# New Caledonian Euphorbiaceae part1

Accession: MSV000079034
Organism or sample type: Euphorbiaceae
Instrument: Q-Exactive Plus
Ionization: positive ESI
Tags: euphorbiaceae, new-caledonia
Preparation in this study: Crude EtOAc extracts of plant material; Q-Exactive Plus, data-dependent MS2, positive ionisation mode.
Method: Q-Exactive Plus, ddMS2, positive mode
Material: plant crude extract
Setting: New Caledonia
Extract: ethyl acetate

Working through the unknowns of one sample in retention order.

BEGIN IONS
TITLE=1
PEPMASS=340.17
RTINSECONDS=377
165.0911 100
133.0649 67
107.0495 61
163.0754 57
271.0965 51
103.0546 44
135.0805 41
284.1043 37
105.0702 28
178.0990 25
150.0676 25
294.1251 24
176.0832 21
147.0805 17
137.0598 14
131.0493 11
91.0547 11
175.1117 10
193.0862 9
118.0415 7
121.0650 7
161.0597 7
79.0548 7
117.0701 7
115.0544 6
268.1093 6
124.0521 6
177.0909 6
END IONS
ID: Small ions: 135.0805 C9H11O+, 121.0650 C8H9O+, 117.0701 C9H9+, 115.0544 C9H7+, 107.0495 C7H7O+, 105.0702 C8H9+, 103.0546 C8H7+, 91.0547 C7H7+, 79.0548 C6H7+.

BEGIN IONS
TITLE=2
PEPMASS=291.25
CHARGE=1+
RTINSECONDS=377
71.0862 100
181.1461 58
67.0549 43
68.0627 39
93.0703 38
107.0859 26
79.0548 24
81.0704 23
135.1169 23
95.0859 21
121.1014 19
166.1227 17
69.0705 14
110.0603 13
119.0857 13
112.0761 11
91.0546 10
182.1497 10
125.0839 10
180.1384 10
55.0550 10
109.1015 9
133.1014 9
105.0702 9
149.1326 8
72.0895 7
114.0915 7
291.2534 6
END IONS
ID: Best ion formula, uncertain: C19H32NO+. The selected precursor is its M+1 isotope peak. Estimated probability 0.52.

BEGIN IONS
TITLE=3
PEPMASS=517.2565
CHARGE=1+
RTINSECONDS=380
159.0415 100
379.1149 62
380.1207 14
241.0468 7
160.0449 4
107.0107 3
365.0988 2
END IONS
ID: Not annotated.
